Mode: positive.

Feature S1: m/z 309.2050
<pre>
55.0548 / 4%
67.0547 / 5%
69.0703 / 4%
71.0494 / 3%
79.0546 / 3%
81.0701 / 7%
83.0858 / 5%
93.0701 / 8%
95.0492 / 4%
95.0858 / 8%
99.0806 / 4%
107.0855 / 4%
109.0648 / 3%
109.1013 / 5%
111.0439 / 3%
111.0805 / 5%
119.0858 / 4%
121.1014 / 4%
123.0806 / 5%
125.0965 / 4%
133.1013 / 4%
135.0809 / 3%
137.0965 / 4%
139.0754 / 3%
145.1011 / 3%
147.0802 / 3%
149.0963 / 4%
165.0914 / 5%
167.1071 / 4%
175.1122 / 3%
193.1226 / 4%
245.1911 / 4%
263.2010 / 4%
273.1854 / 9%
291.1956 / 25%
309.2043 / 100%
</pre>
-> Precursor loses H2O to 291.1956. By mass alone: 167.1071 C10H15O2+, 165.0914 C10H13O2+, 149.0963 C10H13O+, 145.1011 C11H13+, 137.0965 C9H13O+, 135.0809 C9H11O+, 133.1013 C10H13+, 125.0965 C8H13O+, 123.0806 C8H11O+, 121.1014 C9H13+, 119.0858 C9H11+, 111.0805 C7H11O+, 111.0439 C6H7O2+, 109.1013 C8H13+, 109.0648 C7H9O+, 107.0855 C8H11+, 99.0806 C6H11O+, 95.0858 C7H11+, 95.0492 C6H7O+, 93.0701 C7H9+, 83.0858 C6H11+, 81.0701 C6H9+, 79.0546 C6H7+, 71.0494 C4H7O+, 69.0703 C5H9+, 67.0547 C5H7+, 55.0548 C4H7+. No formula scored well. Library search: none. tR 4.2 min.

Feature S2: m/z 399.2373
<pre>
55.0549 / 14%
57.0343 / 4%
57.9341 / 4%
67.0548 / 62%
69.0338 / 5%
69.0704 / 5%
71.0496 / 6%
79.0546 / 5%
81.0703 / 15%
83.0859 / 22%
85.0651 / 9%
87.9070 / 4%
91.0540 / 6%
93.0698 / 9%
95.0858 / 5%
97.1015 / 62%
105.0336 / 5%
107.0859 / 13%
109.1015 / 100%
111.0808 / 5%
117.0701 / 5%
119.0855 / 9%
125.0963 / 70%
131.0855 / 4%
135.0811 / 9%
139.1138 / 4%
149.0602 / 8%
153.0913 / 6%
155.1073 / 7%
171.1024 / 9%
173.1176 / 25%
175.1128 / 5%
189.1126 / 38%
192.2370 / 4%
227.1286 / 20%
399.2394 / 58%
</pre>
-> Likely formula C21H34O7 ([M+H]+, ion C21H35O7+). Confidence 0.72. tR 4.2 min.
Fragment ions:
- 55.0549 C4H7+
- 67.0548 C5H7+
- 69.0338 C4H5O+
- 69.0704 C5H9+
- 71.0496 C4H7O+
- 79.0546 C6H7+
- 81.0703 C6H9+
- 83.0859 C6H11+
- 85.0651 C5H9O+
- 91.0540 C7H7+
- 93.0698 C7H9+
- 95.0858 C7H11+
- 97.1015 C7H13+
- 105.0336 C7H5O+
- 107.0859 C8H11+
- 109.1015 C8H13+
- 111.0808 C7H11O+
- 117.0701 C9H9+
- 119.0855 C9H11+
- 125.0963 C8H13O+
- 131.0855 C10H11+
- 135.0811 C9H11O+
- 149.0602 C9H9O2+
- 153.0913 C9H13O2+
- 155.1073 C9H15O2+
- 171.1024 C9H15O3+
- 173.1176 C9H17O3+
- 175.1128 C12H15O+
- 189.1126 C9H17O4+
- 227.1286 C12H19O4+
- 399.2394 C21H35O7+ precursor

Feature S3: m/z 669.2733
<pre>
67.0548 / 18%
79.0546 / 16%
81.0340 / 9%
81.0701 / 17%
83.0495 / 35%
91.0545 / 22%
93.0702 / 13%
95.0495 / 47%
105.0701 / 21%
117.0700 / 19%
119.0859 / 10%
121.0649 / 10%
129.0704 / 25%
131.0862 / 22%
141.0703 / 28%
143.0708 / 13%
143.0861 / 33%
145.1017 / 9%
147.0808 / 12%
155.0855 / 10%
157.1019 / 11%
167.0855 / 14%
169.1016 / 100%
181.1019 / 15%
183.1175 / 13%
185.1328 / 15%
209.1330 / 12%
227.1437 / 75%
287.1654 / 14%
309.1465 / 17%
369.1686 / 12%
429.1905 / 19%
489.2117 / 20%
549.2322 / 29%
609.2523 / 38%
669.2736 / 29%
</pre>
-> Likely formula C30H46O15 ([M+Na]+, ion C30H46NaO15+). Another ion of the same compound would help confirm this. Confidence 0.84. tR 4.3 min.
Fragment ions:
- 67.0548 C5H7+
- 79.0546 C6H7+
- 81.0340 C5H5O+
- 81.0701 C6H9+
- 83.0495 C5H7O+
- 91.0545 C7H7+
- 93.0702 C7H9+
- 95.0495 C6H7O+
- 105.0701 C8H9+
- 117.0700 C9H9+
- 119.0859 C9H11+
- 121.0649 C8H9O+
- 129.0704 C10H9+
- 131.0862 C10H11+
- 141.0703 C11H9+
- 143.0708 C7H11O3+
- 143.0861 C11H11+
- 145.1017 C11H13+
- 147.0808 C10H11O+
- 155.0855 C12H11+
- 157.1019 C12H13+
- 167.0855 C13H11+
- 169.1016 C13H13+
- 181.1019 C14H13+
- 183.1175 C14H15+
- 185.1328 C14H17+
- 209.1330 C16H17+
- 227.1437 C16H19O+
- 287.1654 C18H23O3+
- 309.1465 C18H22NaO3+
- 369.1686 C20H26NaO5+
- 429.1905 C22H30NaO7+
- 489.2117 C24H34NaO9+
- 549.2322 C26H38NaO11+
- 609.2523 C28H42NaO13+
- 669.2736 C30H46NaO15+ precursor

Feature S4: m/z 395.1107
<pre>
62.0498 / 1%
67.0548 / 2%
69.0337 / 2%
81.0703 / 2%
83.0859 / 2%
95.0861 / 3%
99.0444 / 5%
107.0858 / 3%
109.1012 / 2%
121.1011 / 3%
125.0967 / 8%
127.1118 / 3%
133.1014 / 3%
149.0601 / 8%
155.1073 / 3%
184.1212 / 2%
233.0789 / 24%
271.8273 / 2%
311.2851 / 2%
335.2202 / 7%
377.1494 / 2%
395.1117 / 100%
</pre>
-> Ion formula probably C20H20NaO7+. Confidence 0.74. tR 4.3 min.
Fragment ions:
- 67.0548 C5H7+
- 69.0337 C4H5O+
- 81.0703 C6H9+
- 83.0859 C6H11+
- 95.0861 C7H11+
- 99.0444 C5H7O2+
- 107.0858 C8H11+
- 109.1012 C8H13+
- 121.1011 C9H13+
- 125.0967 C8H13O+
- 127.1118 C8H15O+
- 133.1014 C10H13+
- 149.0601 C9H9O2+
- 155.1073 C9H15O2+
- 233.0789 C11H14NaO4+
- 395.1117 C20H20NaO7+ precursor

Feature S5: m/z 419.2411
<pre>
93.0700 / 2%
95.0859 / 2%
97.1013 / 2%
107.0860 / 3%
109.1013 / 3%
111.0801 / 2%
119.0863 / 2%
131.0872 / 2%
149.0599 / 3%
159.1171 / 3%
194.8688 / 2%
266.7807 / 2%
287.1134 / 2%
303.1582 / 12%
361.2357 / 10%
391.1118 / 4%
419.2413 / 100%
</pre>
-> Ion formula probably C22H36NaO6+. Confidence 0.76. tR 4.3 min.
Fragment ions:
- 93.0700 C7H9+
- 95.0859 C7H11+
- 97.1013 C7H13+
- 107.0860 C8H11+
- 109.1013 C8H13+
- 111.0801 C7H11O+
- 119.0863 C9H11+
- 149.0599 C9H9O2+
- 159.1171 C12H15+
- 303.1582 C16H24NaO4+
- 361.2357 C20H34NaO4+
- 419.2413 C22H36NaO6+ precursor

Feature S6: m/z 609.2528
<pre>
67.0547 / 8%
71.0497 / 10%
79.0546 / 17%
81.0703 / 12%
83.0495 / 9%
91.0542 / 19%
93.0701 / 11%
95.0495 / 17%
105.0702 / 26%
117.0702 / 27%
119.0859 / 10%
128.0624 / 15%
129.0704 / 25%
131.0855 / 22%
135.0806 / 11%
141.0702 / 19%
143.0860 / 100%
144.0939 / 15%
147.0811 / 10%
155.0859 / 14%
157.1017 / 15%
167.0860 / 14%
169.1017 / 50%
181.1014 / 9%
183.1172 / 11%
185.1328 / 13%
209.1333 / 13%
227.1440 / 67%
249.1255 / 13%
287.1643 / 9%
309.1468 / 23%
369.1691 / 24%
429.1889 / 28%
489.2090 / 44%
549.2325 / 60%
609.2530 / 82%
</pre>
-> Likely formula C28H42O13 ([M+Na]+, ion C28H42NaO13+). Confidence 0.85. tR 4.3 min.
Fragment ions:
- 67.0547 C5H7+
- 71.0497 C4H7O+
- 79.0546 C6H7+
- 81.0703 C6H9+
- 83.0495 C5H7O+
- 91.0542 C7H7+
- 93.0701 C7H9+
- 95.0495 C6H7O+
- 105.0702 C8H9+
- 117.0702 C9H9+
- 119.0859 C9H11+
- 128.0624 C10H8+•
- 129.0704 C10H9+
- 131.0855 C10H11+
- 135.0806 C9H11O+
- 141.0702 C11H9+
- 143.0860 C11H11+
- 144.0939 C11H12+•
- 147.0811 C10H11O+
- 155.0859 C12H11+
- 157.1017 C12H13+
- 167.0860 C13H11+
- 169.1017 C13H13+
- 181.1014 C14H13+
- 183.1172 C14H15+
- 185.1328 C14H17+
- 209.1333 C16H17+
- 227.1440 C16H19O+
- 249.1255 C16H18NaO+
- 287.1643 C18H23O3+
- 309.1468 C18H22NaO3+
- 369.1691 C20H26NaO5+
- 429.1889 C22H30NaO7+
- 549.2325 C26H38NaO11+
- 609.2530 C28H42NaO13+ precursor

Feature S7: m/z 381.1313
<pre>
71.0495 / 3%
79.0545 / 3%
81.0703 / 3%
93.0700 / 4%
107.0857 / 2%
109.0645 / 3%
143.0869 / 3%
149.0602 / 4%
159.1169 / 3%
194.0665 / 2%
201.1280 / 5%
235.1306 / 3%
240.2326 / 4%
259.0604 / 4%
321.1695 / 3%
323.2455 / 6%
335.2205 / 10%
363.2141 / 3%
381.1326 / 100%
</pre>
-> Ion formula probably C20H22NaO6+. tR 4.3 min.

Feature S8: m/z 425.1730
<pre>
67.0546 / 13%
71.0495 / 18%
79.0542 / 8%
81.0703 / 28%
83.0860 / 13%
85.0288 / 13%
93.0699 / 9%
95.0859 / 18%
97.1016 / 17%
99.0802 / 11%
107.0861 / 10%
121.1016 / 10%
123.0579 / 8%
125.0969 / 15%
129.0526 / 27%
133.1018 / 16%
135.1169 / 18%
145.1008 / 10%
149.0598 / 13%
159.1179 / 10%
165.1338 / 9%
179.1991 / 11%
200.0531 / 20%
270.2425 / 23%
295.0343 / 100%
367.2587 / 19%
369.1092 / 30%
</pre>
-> By mass alone: 135.1169 C10H15+, 133.1018 C10H13+, 121.1016 C9H13+, 107.0861 C8H11+, 99.0802 C6H11O+, 97.1016 C7H13+, 95.0859 C7H11+, 93.0699 C7H9+, 85.0288 C4H5O2+, 83.0860 C6H11+, 81.0703 C6H9+, 79.0542 C6H7+, 71.0495 C4H7O+, 67.0546 C5H7+. No formula scored well. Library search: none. tR 4.3 min.

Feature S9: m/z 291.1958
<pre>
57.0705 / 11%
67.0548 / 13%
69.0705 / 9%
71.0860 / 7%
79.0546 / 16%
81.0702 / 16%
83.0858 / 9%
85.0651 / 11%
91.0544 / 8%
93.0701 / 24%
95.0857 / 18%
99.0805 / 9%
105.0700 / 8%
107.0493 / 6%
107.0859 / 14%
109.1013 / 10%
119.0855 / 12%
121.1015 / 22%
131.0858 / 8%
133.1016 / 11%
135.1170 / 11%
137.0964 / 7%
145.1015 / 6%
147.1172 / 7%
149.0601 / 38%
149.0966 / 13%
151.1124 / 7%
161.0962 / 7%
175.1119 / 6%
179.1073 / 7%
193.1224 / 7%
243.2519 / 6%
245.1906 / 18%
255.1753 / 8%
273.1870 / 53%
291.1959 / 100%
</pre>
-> Ion formula C18H27O3+; adduct and structure open. Confidence 1.00. tR 4.4 min.
Fragment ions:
- 57.0705 C4H9+
- 67.0548 C5H7+
- 69.0705 C5H9+
- 71.0860 C5H11+
- 79.0546 C6H7+
- 81.0702 C6H9+
- 83.0858 C6H11+
- 85.0651 C5H9O+
- 91.0544 C7H7+
- 93.0701 C7H9+
- 95.0857 C7H11+
- 99.0805 C6H11O+
- 105.0700 C8H9+
- 107.0493 C7H7O+
- 107.0859 C8H11+
- 109.1013 C8H13+
- 119.0855 C9H11+
- 121.1015 C9H13+
- 131.0858 C10H11+
- 133.1016 C10H13+
- 135.1170 C10H15+
- 137.0964 C9H13O+
- 145.1015 C11H13+
- 147.1172 C11H15+
- 149.0601 C9H9O2+
- 149.0966 C10H13O+
- 151.1124 C10H15O+
- 161.0962 C11H13O+
- 175.1119 C12H15O+
- 179.1073 C11H15O2+
- 193.1224 C12H17O2+
- 245.1906 C17H25O+
- 255.1753 C18H23O+
- 291.1959 C18H27O3+ precursor

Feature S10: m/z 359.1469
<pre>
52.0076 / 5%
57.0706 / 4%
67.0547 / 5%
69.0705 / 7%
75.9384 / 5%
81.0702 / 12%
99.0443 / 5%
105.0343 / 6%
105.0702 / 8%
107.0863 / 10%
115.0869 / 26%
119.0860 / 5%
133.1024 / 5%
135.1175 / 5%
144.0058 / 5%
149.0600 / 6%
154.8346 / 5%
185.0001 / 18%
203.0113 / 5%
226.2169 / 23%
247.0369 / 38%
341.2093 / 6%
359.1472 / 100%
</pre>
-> Ion formula probably C18H24NaO6+. A better scan would help confirm this. tR 4.4 min.

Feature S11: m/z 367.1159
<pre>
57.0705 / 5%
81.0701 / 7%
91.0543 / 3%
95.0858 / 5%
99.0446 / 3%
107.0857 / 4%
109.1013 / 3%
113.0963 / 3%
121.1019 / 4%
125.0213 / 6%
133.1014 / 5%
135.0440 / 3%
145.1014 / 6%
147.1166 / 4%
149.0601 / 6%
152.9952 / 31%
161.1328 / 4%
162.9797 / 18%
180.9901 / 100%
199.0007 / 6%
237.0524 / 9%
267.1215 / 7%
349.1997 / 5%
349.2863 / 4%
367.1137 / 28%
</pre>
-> Candidate ion formulas, none certain: C14H24O9P+ 0.81; C16H24KO7+ 0.14. If C14H24O9P+: assigned ions: 237.0524 C8H14O6P+, 199.0007 C4H8O7P+, 180.9901 C4H6O6P+, 162.9797 C4H4O5P+, 152.9952 C3H6O5P+, 149.0601 C9H9O2+, 147.1166 C11H15+, 145.1014 C11H13+, 133.1014 C10H13+, 121.1019 C9H13+, 107.0857 C8H11+, 95.0858 C7H11+, 81.0701 C6H9+, 57.0705 C4H9+. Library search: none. tR 4.4 min.

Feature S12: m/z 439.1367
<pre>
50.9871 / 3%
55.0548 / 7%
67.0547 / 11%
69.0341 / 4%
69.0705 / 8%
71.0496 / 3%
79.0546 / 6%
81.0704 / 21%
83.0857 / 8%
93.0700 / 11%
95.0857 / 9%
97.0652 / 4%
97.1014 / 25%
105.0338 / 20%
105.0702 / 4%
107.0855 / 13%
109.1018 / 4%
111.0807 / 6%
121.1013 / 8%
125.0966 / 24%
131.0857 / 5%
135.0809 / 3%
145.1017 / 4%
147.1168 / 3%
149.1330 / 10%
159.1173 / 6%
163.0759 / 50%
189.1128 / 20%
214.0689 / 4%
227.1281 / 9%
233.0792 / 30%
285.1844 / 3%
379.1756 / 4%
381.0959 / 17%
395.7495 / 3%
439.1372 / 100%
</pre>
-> Likely formula C22H24O8 ([M+Na]+, ion C22H24NaO8+). Confidence 0.85. tR 4.4 min.
Fragment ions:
- 55.0548 C4H7+
- 67.0547 C5H7+
- 69.0341 C4H5O+
- 69.0705 C5H9+
- 71.0496 C4H7O+
- 79.0546 C6H7+
- 81.0704 C6H9+
- 83.0857 C6H11+
- 93.0700 C7H9+
- 95.0857 C7H11+
- 97.0652 C6H9O+
- 97.1014 C7H13+
- 105.0338 C7H5O+
- 105.0702 C8H9+
- 107.0855 C8H11+
- 109.1018 C8H13+
- 111.0807 C7H11O+
- 121.1013 C9H13+
- 125.0966 C8H13O+
- 131.0857 C10H11+
- 135.0809 C9H11O+
- 145.1017 C11H13+
- 147.1168 C11H15+
- 149.1330 C11H17+
- 159.1173 C12H15+
- 163.0759 C10H11O2+
- 189.1128 C9H17O4+
- 227.1281 C12H19O4+
- 233.0792 C11H14NaO4+
- 381.0959 C19H18NaO7+
- 439.1372 C22H24NaO8+ precursor

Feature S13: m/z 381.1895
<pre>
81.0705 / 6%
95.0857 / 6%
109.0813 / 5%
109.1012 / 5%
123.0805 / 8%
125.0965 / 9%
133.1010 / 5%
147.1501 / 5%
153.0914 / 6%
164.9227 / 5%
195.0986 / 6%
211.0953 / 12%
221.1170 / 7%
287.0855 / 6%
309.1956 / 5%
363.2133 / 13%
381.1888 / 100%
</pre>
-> Ion formula probably C18H30NaO7+. A better scan would help confirm this. Confidence 0.69. tR 4.4 min.
Fragment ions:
- 81.0705 C6H9+
- 95.0857 C7H11+
- 109.1012 C8H13+
- 123.0805 C8H11O+
- 125.0965 C8H13O+
- 133.1010 C10H13+
- 153.0914 C9H13O2+
- 211.0953 C9H16NaO4+
- 221.1170 C13H17O3+
- 381.1888 C18H30NaO7+ precursor

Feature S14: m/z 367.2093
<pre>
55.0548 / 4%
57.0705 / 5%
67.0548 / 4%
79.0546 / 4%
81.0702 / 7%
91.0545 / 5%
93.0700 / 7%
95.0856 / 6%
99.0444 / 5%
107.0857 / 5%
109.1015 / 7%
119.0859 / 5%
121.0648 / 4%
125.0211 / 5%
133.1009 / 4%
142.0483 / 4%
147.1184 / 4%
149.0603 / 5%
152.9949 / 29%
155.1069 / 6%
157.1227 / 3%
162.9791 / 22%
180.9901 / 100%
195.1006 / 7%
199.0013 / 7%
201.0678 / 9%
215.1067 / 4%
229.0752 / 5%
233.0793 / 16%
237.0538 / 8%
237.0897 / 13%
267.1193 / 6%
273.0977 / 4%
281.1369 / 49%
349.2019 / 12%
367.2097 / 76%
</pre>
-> Ion formula probably C18H32NaO6+. A better scan would help confirm this. tR 4.4 min.

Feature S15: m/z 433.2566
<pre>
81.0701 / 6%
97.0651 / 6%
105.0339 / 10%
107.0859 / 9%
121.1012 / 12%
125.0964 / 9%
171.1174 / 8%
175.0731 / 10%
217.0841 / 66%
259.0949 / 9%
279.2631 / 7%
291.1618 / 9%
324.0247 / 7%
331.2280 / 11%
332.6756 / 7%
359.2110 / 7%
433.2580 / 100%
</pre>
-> Ion formula probably C23H38NaO6+. Confidence 0.59. tR 4.4 min.
Fragment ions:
- 81.0701 C6H9+
- 97.0651 C6H9O+
- 105.0339 C7H5O+
- 107.0859 C8H11+
- 121.1012 C9H13+
- 125.0964 C8H13O+
- 171.1174 C13H15+
- 175.0731 C9H12NaO2+
- 217.0841 C11H14NaO3+
- 259.0949 C13H16NaO4+
- 331.2280 C21H31O3+
- 433.2580 C23H38NaO6+ precursor

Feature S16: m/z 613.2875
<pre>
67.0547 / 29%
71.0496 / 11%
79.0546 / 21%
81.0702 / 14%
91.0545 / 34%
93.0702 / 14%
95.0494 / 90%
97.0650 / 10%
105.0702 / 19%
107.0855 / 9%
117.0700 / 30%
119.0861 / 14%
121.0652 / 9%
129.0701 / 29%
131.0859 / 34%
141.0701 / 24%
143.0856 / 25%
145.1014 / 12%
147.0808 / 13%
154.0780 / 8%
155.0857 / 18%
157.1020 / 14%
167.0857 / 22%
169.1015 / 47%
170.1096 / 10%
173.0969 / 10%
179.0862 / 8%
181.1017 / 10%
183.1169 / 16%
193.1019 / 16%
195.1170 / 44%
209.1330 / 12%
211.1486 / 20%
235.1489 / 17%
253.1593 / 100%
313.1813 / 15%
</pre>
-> By mass alone: 169.1015 C13H13+, 157.1020 C12H13+, 155.0857 C12H11+, 145.1014 C11H13+, 143.0856 C11H11+, 141.0701 C11H9+, 131.0859 C10H11+, 129.0701 C10H9+, 121.0652 C8H9O+, 119.0861 C9H11+, 117.0700 C9H9+, 107.0855 C8H11+, 105.0702 C8H9+, 97.0650 C6H9O+, 95.0494 C6H7O+, 93.0702 C7H9+, 91.0545 C7H7+, 81.0702 C6H9+, 79.0546 C6H7+, 71.0496 C4H7O+, 67.0547 C5H7+. Commonly read as 91.0545 (benzyl or tropylium), though other structures fit. Candidate ion formulas, none certain: C30H45O13+ 0.47. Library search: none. tR 4.4 min.

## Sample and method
Sample origin: Homo sapiens
MS platform: Q Exactive
Preparation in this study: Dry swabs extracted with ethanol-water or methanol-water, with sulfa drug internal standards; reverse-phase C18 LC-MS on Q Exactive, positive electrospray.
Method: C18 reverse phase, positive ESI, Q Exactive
Extract: ethanol-water (1:1)
Material: skin swab
Time: day 10
Treatment: bacteriophage therapy with antibiotics
Clinical group: Staphylococcus aureus device infection
Title: Bacteriophage
MassIVE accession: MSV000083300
